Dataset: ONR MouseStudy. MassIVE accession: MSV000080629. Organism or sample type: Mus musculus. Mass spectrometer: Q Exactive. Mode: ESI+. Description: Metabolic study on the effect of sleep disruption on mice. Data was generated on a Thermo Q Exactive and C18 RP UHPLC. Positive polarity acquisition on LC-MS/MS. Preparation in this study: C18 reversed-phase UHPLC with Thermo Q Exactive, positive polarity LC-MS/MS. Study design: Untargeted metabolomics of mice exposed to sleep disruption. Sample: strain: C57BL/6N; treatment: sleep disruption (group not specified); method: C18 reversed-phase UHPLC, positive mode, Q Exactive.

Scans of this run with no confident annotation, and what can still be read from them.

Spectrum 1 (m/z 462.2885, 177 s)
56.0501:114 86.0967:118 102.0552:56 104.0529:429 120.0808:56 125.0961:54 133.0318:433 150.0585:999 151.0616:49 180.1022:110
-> Tentative composition C23H44NO6S+. Estimated probability 0.72.
Peaks: 56.0501 C3H6N+; 86.0967 C5H12N+; 102.0552 C4H8NO2+; 104.0529 C4H10NS+; 120.0808 C8H10N+; 125.0961 C8H13O+; 133.0318 C5H9O2S+; 150.0585 C5H12NO2S+; 180.1022 C10H14NO2+

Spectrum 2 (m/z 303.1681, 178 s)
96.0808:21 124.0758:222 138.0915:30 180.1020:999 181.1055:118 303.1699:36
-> C17H23N2O3+; most likely C17H22N2O3 as [M+H]+. No structure assigned. Estimated probability 0.72.
Peaks: 124.0758 C7H10NO+; 180.1020 C10H14NO2+; 303.1699 precursor

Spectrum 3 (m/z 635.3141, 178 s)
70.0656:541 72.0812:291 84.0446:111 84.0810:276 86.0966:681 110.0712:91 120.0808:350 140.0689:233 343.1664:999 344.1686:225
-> Low-mass fragments fit 120.0808 C8H10N+, 110.0712 C5H8N3+, 86.0966 C5H12N+, 84.0810 C5H10N+, 84.0446 C4H6NO+, 72.0812 C4H10N+, 70.0656 C4H8N+.

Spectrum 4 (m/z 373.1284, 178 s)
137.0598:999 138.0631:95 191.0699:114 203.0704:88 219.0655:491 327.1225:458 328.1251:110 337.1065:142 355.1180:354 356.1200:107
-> C20H21O7+; most likely C20H20O7 as [M+H]+. No structure assigned. Estimated probability 0.85.
Peaks: 137.0598 C8H9O2+; 191.0699 C11H11O3+; 203.0704 C12H11O3+; 219.0655 C12H11O4+; 327.1225 C19H19O5+ (loss of CH2O2); 337.1065 C20H17O5+ (loss of 2 H2O); 355.1180 C20H19O6+ (loss of H2O)

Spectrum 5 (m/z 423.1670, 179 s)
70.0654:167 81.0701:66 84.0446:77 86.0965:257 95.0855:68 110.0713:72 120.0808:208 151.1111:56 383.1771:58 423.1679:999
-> Low-mass fragments fit 120.0808 C8H10N+, 110.0713 C5H8N3+, 95.0855 C7H11+, 86.0965 C5H12N+, 84.0446 C4H6NO+, 81.0701 C6H9+, 70.0654 C4H8N+.

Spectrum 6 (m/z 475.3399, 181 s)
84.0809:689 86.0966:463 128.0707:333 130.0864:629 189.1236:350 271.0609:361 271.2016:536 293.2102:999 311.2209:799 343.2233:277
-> Low-mass fragments fit 130.0864 C6H12NO2+, 128.0707 C6H10NO2+, 86.0966 C5H12N+, 84.0809 C5H10N+.

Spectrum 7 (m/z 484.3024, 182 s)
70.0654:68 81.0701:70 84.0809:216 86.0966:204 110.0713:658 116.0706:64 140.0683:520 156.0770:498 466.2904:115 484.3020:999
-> C24H42N3O7+; most likely C24H41N3O7 as [M+H]+. No structure assigned. A better scan would help confirm this. Estimated probability 0.73.
Peaks: 70.0654 C4H8N+; 81.0701 C6H9+; 84.0809 C5H10N+; 86.0966 C5H12N+; 110.0713 C5H8N3+; 116.0706 C5H10NO2+; 156.0770 C6H10N3O2+; 466.2904 C24H40N3O6+ (loss of H2O); 484.3020 precursor

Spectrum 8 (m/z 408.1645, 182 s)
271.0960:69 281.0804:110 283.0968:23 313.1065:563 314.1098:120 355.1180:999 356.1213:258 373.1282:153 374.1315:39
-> [M+NH4]+ of C20H22O8; best candidate, uncertain: COc1cc(CCC(=O)O)cc(-c2cc(CCC(=O)O)cc(OC)c2O)c1O. Estimated probability 0.64.
Structure candidates for C20H22O8 [M+NH4]+, most likely first: COc1cc(CCC(=O)O)cc(-c2cc(CCC(=O)O)cc(OC)c2O)c1O 0.64; none of these 0.36
Peaks: 271.0960 C16H15O4+; 281.0804 C17H13O4+; 313.1065 C18H17O5+ (loss of C2H9NO3); 355.1180 C20H19O6+ (loss of 2 H2O + NH3); 373.1282 C20H21O7+ (loss of H2O + NH3)

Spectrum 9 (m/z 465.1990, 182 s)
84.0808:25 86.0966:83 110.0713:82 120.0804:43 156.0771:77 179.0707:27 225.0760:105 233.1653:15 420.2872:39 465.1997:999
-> C24H30N2NaO6+; most likely C24H30N2O6 as [M+Na]+. No structure assigned. Likely class: Cinnamic acids and derivatives. This ion alone may not settle the call. Estimated probability 0.87.
Peaks: 84.0808 C5H10N+; 86.0966 C5H12N+; 120.0804 C8H10N+; 179.0707 C10H11O3+; 225.0760 C11H13O5+; 233.1653 C14H21N2O+; 465.1997 precursor

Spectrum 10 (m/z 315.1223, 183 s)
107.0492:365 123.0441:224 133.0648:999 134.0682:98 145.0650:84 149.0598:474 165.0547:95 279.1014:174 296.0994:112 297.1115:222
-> [M+H]+ of C18H18O5; a weak lead is 6-Hydroxyenterolactone, O=C1OCC(Cc2cccc(O)c2)C1Cc1cc(O)ccc1O or something close to it. Estimated probability 0.52.
Structure candidates for C18H18O5 [M+H]+, most likely first: 5-Hydroxyenterolactone, O=C1OCC(Cc2cccc(O)c2)C1Cc1cc(O)cc(O)c1 0.26; 4'-Hydroxyenterolactone, O=C1OCC(Cc2ccc(O)c(O)c2)C1Cc1cccc(O)c1 0.10; 4-Hydroxyenterolactone, O=C1OCC(Cc2cccc(O)c2)C1Cc1ccc(O)c(O)c1 0.08; 6'-Hydroxyenterolactone, O=C1OCC(Cc2cc(O)ccc2O)C1Cc1cccc(O)c1 0.04; 6-Hydroxyenterolactone, O=C1OCC(Cc2cccc(O)c2)C1Cc1cc(O)ccc1O 0.04; none of these 0.48
Peaks: 107.0492 C7H7O+; 123.0441 C7H7O2+; 133.0648 C9H9O+; 145.0650 C10H9O+; 149.0598 C9H9O2+; 165.0547 C9H9O3+; 279.1014 C18H15O3+ (loss of 2 H2O); 297.1115 C18H17O4+ (loss of H2O)

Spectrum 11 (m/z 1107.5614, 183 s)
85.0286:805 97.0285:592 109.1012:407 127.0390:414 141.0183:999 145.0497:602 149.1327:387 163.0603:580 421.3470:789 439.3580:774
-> [M+H]+ of C53H86O24; a weak lead is CC1(C)CC2C3=CCC4C5(C)CCC(OC6OC(C(=O)O)C(O)C(O)C6OC6OC(CO)C(O)C(O)C6OC6OC(CO)C(O)C(O)C6O)C(C)(CO)C5CCC4(C)C3(C)CCC2(C)C(OC2OCC(O)C(O)C2O)C1O or something close to it. Likely class: Prenol lipids. Estimated probability 0.53.
Structure candidates for C53H86O24 [M+H]+, most likely first: Soyasaponin A2, CC1(C)CC2C3=CCC4C5(C)CCC(OC6OC(C(=O)O)C(O)C(O)C6OC6OC(CO)C(O)C(O)C6O)C(C)(CO)C5CCC4(C)C3(C)CCC2(C)C(OC2OCC(O)C(OC3OC(CO)C(O)C(O)C3O)C2O)C1O 0.30; CC1(C)CC2C3=CCC4C5(C)CCC(OC6OC(C(=O)O)C(O)C(O)C6OC6OC(CO)C(O)C(O)C6O)C(C)(CO)C5CCC4(C)C3(C)CCC2(C)C(OC2OCC(O)C(O)C2OC2OC(CO)C(O)C(O)C2O)C1O 0.12; CC1(C)CC2C3=CCC4C5(C)CCC(OC6OC(C(=O)O)C(O)C(O)C6OC6OC(CO)C(O)C(O)C6OC6OC(CO)C(O)C(O)C6O)C(C)(CO)C5CCC4(C)C3(C)CCC2(C)C(OC2OCC(O)C(O)C2O)C1O 0.06; CC1(C)CC(O)C2(CO)C(O)CC3(C)C(=CCC4C5(C)CCC(OC6OC(C(=O)O)C(O)C(OC7OCC(O)C(O)C7OC7OC(CO)C(O)C(O)C7O)C6OC6OC(CO)C(O)C(O)C6O)C(C)(C)C5CCC43C)C2C1 0.06; none of these 0.46
Peaks: 85.0286 C4H5O2+; 97.0285 C5H5O2+; 109.1012 C8H13+; 127.0390 C6H7O3+; 141.0183 C6H5O4+; 145.0497 C6H9O4+; 149.1327 C11H17+; 163.0603 C6H11O5+; 421.3470 C30H45O+; 439.3580 C30H47O2+

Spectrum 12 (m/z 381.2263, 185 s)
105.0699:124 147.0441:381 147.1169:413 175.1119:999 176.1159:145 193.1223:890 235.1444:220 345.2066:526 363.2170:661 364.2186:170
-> C21H33O6+; most likely C21H32O6 as [M+H]+. No structure assigned. Estimated probability 0.73.
Peaks: 105.0699 C8H9+; 147.0441 C9H7O2+; 147.1169 C11H15+; 175.1119 C12H15O+; 193.1223 C12H17O2+; 345.2066 C21H29O4+ (loss of 2 H2O); 363.2170 C21H31O5+ (loss of H2O)

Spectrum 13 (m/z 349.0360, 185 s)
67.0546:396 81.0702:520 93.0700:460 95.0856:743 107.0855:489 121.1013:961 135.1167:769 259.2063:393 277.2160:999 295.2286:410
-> Tentative composition C12H14KN4O4S+. This ion alone may not settle the call. Estimated probability 0.88.
Peaks: 67.0546 C5H7+; 81.0702 C6H9+; 93.0700 C7H9+; 95.0856 C7H11+; 107.0855 C8H11+; 121.1013 C9H13+

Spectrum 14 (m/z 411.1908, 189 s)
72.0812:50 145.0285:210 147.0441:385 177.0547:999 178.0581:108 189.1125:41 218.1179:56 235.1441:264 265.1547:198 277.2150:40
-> [M+H]+ of C23H26N2O5, probably COc1cc(C=CC(=O)NCCCCNC(=O)C=Cc2ccc(O)cc2)ccc1O. Estimated probability 0.72.
Structure candidates for C23H26N2O5 [M+H]+, most likely first: COc1cc(C=CC(=O)NCCCCNC(=O)C=Cc2ccc(O)cc2)ccc1O 0.72; Coumaroyl feruloylputrescine, COc1cc(C=CC(=O)N(CCCCN)C(=O)C=Cc2ccc(O)cc2)ccc1O 0.04; none of these 0.24
Peaks: 72.0812 C4H10N+; 145.0285 C9H5O2+; 147.0441 C9H7O2+ coumaroyl acylium; 177.0547 C10H9O3+ feruloyl acylium; 189.1125 C9H17O4+; 218.1179 C13H16NO2+ (*CCCCNC(=O)C=Cc1ccc(O)cc1); 235.1441 C13H19N2O2+ (*NCCCCNC(=O)C=Cc1ccc(O)cc1); 265.1547 C14H21N2O3+

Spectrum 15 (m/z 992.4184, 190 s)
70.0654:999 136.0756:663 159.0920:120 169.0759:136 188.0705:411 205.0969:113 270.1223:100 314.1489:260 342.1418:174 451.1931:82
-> [M+H]+ of C50H57N9O13; probably Legumenin, CC(C)C1NC(=O)C2NC(=O)C(Cc3ccc(O)cc3)NC(=O)C3CCCN3C(=O)C3CC(Oc4ccc(cc4)CC(NC1=O)C(=O)NC(C(C)O)C(=O)NC(C(=O)O)Cc1cn2c2ccccc12)C(=O)N3 or a near isomer. A better scan would help confirm this. Estimated probability 0.81.
Structure candidates for C50H57N9O13 [M+H]+, most likely first: Legumenin, CC(C)C1NC(=O)C2NC(=O)C(Cc3ccc(O)cc3)NC(=O)C3CCCN3C(=O)C3CC(Oc4ccc(cc4)CC(NC1=O)C(=O)NC(C(C)O)C(=O)NC(C(=O)O)Cc1cn2c2ccccc12)C(=O)N3 0.32; none of these 0.68
Peaks: 70.0654 C4H8N+; 136.0756 C8H10NO+; 159.0920 C10H11N2+; 169.0759 C11H9N2+; 188.0705 C11H10NO2+; 205.0969 C11H13N2O2+; 314.1489 C17H20N3O3+

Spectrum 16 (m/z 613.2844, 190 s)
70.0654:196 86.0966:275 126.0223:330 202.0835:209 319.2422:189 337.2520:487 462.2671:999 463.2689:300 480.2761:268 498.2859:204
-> Composition C26H49N2O10S2+; not identified further. Likely class: Steroids and steroid derivatives. Estimated probability 0.99.
Peaks: 70.0654 C4H8N+; 86.0966 C5H12N+; 126.0223 C2H8NO3S+

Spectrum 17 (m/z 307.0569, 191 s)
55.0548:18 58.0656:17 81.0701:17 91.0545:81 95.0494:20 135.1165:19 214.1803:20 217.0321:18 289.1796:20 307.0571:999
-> Formula candidates: C14H15N2O2S2+ 0.55. Top candidate: [M+H]+ of C14H14N2O2S2. If C14H15N2O2S2+: peaks explained: 217.0321 C12H9O2S+, 95.0494 C6H7O+, 91.0545 C7H7+, 81.0701 C6H9+, 58.0656 C3H8N+, 55.0548 C4H7+.

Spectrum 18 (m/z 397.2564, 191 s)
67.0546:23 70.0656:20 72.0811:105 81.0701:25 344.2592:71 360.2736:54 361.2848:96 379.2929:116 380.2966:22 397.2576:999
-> Low-mass fragments fit 81.0701 C6H9+, 72.0811 C4H10N+, 70.0656 C4H8N+, 67.0546 C5H7+.

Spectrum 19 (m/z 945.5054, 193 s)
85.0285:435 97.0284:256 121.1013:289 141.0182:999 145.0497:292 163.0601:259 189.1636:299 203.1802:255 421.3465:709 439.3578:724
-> C47H77O19+; most likely C47H76O19 as [M+H]+. No structure assigned. Estimated probability 0.98.
Structure candidates for C47H76O19 [M+H]+, most likely first: Kudzusaponin SA2, CC1(C)CC2C3=CCC4C5(C)CCC(OC6OC(C(=O)O)C(O)C(O)C6OC6OC(CO)C(O)C(O)C6O)C(C)(CO)C5CCC4(C)C3(C)CCC2(C)C(OC2OCC(O)C(O)C2O)C1O 0.15; none of these 0.85
Peaks: 85.0285 C4H5O2+; 97.0284 C5H5O2+; 121.1013 C9H13+; 141.0182 C6H5O4+; 145.0497 C6H9O4+; 163.0601 C6H11O5+; 189.1636 C14H21+; 203.1802 C15H23+; 421.3465 C30H45O+; 439.3578 C30H47O2+

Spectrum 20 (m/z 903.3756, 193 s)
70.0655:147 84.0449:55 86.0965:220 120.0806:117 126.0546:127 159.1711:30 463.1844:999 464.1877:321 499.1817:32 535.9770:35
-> [2M+Na]+ of C24H28N2O6; a weak lead is Diferuloyl putrescine, COc1cc(C=CC(=O)NCCCCNC(=O)C=Cc2ccc(O)c(OC)c2)ccc1O or something close to it. This ion alone may not settle the call. Estimated probability 0.68.
Peaks: 70.0655 C4H8N+; 84.0449 C4H6NO+; 86.0965 C5H12N+; 120.0806 C8H10N+; 126.0546 C6H8NO2+

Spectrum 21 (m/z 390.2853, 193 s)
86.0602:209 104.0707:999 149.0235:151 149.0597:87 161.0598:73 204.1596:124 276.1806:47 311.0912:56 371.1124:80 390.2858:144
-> Formula candidates: C20H40NO6+ 0.60. If C20H40NO6+: fragment formulas: 276.1806 C13H26NO5+, 204.1596 C10H22NO3+, 161.0598 C10H9O2+, 149.0597 C9H9O2+, 149.0235 C8H5O3+.

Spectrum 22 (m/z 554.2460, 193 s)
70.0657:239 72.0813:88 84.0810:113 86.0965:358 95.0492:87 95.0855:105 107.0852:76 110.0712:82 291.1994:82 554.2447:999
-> Low-mass fragments fit 110.0712 C5H8N3+, 107.0852 C8H11+, 95.0855 C7H11+, 95.0492 C6H7O+, 86.0965 C5H12N+, 84.0810 C5H10N+, 72.0813 C4H10N+, 70.0657 C4H8N+.

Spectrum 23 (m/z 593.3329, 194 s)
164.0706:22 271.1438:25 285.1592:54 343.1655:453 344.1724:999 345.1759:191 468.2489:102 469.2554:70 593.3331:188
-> C33H45N4O6+; most likely C33H44N4O6 as [M+H]+. No structure assigned. Likely class: Tetrapyrroles and derivatives. Estimated probability 0.74.
Structure candidates for C33H44N4O6 [M+H]+, most likely first: CCC1=C(C)C(Cc2[nH]c(C=C3N=C(CC4NC(=O)C(C)C4CC)C(C)=C3CCC(=O)O)c(CCC(=O)O)c2C)NC1=O (in silico) 0.16; none of these 0.84
Peaks: 285.1592 C17H21N2O2+; 343.1655 C19H23N2O4+; 344.1724 C19H24N2O4+•; 468.2489 C26H34N3O5+; 593.3331 precursor

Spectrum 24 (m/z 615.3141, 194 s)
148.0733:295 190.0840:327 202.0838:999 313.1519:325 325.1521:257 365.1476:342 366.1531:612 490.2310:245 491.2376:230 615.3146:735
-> [M+Na]+ of C33H44N4O6; best candidate, uncertain: Urobilinogen, CCC1=C(C)C(Cc2[nH]c(Cc3[nH]c(CC4NC(=O)C(C)=C4CC)c(C)c3CCC(=O)O)c(CCC(=O)O)c2C)NC1=O. Likely class: Tetrapyrroles and derivatives. Estimated probability 0.64.
Structure candidates for C33H44N4O6 [M+Na]+, most likely first: Urobilinogen, CCC1=C(C)C(Cc2[nH]c(Cc3[nH]c(CC4NC(=O)C(C)=C4CC)c(C)c3CCC(=O)O)c(CCC(=O)O)c2C)NC1=O 0.64; CCC1=C(C)C(Cc2[nH]c(Cc3[nH]c(CC4NC(=O)C(CC)=C4C)c(C)c3CCC(=O)O)c(CCC(=O)O)c2C)NC1=O 0.04; none of these 0.32
Peaks: 148.0733 C7H11NNaO+; 190.0840 C9H13NNaO2+; 202.0838 C10H13NNaO2+; 365.1476 C19H22N2NaO4+; 366.1531 C16H22N4O6+•; 490.2310 C26H33N3NaO5+; 491.2376 C26H34N3NaO5+•; 615.3146 precursor

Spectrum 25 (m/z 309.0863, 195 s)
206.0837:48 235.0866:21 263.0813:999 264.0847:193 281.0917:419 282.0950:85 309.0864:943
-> [M+H]+ of C17H12N2O4, probably Flazin, O=C(O)c1cc2c([nH]c3ccccc32)c(-c2ccc(CO)o2)n1. Estimated probability 0.75.
Structure candidates for C17H12N2O4 [M+H]+, most likely first: Flazin, O=C(O)c1cc2c([nH]c3ccccc32)c(-c2ccc(CO)o2)n1 0.75; none of these 0.25
Peaks: 263.0813 C16H11N2O2+ (loss of CH2O2); 281.0917 C16H13N2O3+ (loss of CO); 309.0864 precursor

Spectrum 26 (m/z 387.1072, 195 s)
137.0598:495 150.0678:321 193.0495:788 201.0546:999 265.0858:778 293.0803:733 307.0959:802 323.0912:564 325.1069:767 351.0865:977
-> [M+H]+ of C20H18O8; a weak lead is DCA-CC, COc1cc(C2Oc3c(OC)cc(C=CC(=O)O)cc3C2C(=O)O)ccc1O or something close to it. Estimated probability 0.69.
Structure candidates for C20H18O8 [M+H]+, most likely first: DCA-CC, COc1cc(C2Oc3c(OC)cc(C=CC(=O)O)cc3C2C(=O)O)ccc1O 0.15; COc1cc(C=C(C(=O)O)C(=Cc2ccc(O)c(OC)c2)C(=O)O)ccc1O 0.12; none of these 0.73
Peaks: 137.0598 C8H9O2+; 150.0678 C9H10O2+•; 193.0495 C10H9O4+; 201.0546 C12H9O3+; 265.0858 C17H13O3+; 293.0803 C18H13O4+ (loss of C2H6O4); 307.0959 C19H15O4+ (loss of CH4O4); 323.0912 C19H15O5+ (loss of CH2O2 + H2O); 325.1069 C19H17O5+ (loss of CH2O3); 351.0865 C20H15O6+ (loss of 2 H2O)

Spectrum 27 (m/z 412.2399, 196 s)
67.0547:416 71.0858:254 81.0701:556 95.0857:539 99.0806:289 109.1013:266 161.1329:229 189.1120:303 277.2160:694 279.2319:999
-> Low-mass fragments fit 161.1329 C12H17+, 109.1013 C8H13+, 99.0806 C6H11O+, 95.0857 C7H11+, 81.0701 C6H9+, 71.0858 C5H11+, 67.0547 C5H7+.

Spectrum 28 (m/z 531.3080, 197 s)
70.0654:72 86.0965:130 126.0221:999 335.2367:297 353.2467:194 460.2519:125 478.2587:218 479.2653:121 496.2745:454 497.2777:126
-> Tentative composition C26H47N2O7S+. Estimated probability 0.67.
Structure candidates for C26H43NO7S [M+NH4]+, most likely first: CC(CCC(=O)NCCS(=O)(=O)O)C1CCC2C3C(=O)C(O)C4CC(O)CCC4(C)C3CCC12C (in silico) 0.14; none of these 0.86
Peaks: 70.0654 C4H8N+; 86.0965 C5H12N+; 126.0221 C2H8NO3S+; 460.2519 C26H38NO4S+ (loss of H9NO3); 496.2745 C26H42NO6S+ (loss of H2O + NH3)

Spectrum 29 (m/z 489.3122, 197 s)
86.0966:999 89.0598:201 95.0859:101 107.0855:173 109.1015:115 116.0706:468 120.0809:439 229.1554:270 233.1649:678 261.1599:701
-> Low-mass fragments fit 120.0809 C8H10N+, 116.0706 C5H10NO2+, 109.1015 C8H13+, 107.0855 C8H11+, 95.0859 C7H11+, 89.0598 C4H9O2+, 86.0966 C5H12N+. Formula candidates: C31H41N2O3+ 0.12.

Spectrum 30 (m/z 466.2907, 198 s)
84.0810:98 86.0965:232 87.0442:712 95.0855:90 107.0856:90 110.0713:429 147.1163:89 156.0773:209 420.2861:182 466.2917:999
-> Mass differences fit CH2O2 to 420.2861. Formula candidates: C24H40N3O6+ 0.80. Top candidate: [M+H]+ of C24H39N3O6. If C24H40N3O6+: assigned ions: 420.2861 C23H38N3O4+, 156.0773 C6H10N3O2+, 147.1163 C11H15+, 110.0713 C5H8N3+, 107.0856 C8H11+, 95.0855 C7H11+, 87.0442 C4H7O2+, 86.0965 C5H12N+, 84.0810 C5H10N+.

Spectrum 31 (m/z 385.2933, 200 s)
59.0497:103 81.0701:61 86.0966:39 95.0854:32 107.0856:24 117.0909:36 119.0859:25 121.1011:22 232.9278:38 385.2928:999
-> Low-mass fragments fit 121.1011 C9H13+, 119.0859 C9H11+, 117.0909 C6H13O2+, 107.0856 C8H11+, 95.0854 C7H11+, 86.0966 C5H12N+, 81.0701 C6H9+, 59.0497 C3H7O+.

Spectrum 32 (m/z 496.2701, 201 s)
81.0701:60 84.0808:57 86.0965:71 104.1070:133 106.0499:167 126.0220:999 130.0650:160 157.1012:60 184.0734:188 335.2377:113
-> [M+H-H2O]+ of C26H43NO7S; a weak lead is CC(CCC(=O)NCCS(=O)(=O)O)C1CCC2C3C(O)CC4CC(=O)CCC4(C)C3CC(O)C12C or something close to it. A better scan would help confirm this. Estimated probability 0.58.
Structure candidates, most likely first: CC(CCC(=O)NCCS(=O)(=O)O)C1CCC2C3CCC4CC(=O)CCC4(C)C3=CC(O)C12C as [M+H]+ (in silico) 0.08; CC(CCC(=O)NCCS(=O)(=O)O)C1CCC2C3C(O)CC4CC(=O)CCC4(C)C3CC(O)C12C as [M+H-H2O]+ 0.07; none of these 0.85
Peaks: 81.0701 C6H9+; 84.0808 C5H10N+; 86.0965 C5H12N+; 104.1070 C5H14NO+; 106.0499 C3H8NO3+; 126.0220 C2H8NO3S+; 130.0650 C9H8N+; 157.1012 C12H13+; 184.0734 C9H12O4+•; 335.2377 C24H31O+

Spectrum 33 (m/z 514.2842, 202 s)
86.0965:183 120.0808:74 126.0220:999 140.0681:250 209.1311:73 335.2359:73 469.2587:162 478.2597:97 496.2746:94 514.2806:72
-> C26H44NO7S+; most likely C26H43NO7S as [M+H]+. No structure assigned. Estimated probability 0.84.
Structure candidates for C26H43NO7S [M+H]+, most likely first: CC(CCC(=O)NCCS(=O)(=O)O)C1CCC2C3C(=O)C(O)C4CC(O)CCC4(C)C3CCC12C (in silico) 0.06; 7-oxo-taurodeoxycholate, CC(CCC(=O)NCCS(=O)(=O)O)C1CCC2C3C(=O)CC4CC(O)CCC4(C)C3CC(O)C12C 0.06; none of these 0.88
Peaks: 86.0965 C5H12N+; 120.0808 C8H10N+; 126.0220 C2H8NO3S+; 335.2359 C24H31O+; 496.2746 C26H42NO6S+ (loss of H2O); 514.2806 precursor

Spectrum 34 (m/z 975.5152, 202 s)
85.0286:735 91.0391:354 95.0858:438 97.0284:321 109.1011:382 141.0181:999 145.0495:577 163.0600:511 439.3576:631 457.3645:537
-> Low-mass fragments fit 109.1011 C8H13+, 97.0284 C5H5O2+, 95.0858 C7H11+, 91.0391 C3H7O3+, 85.0286 C4H5O2+.
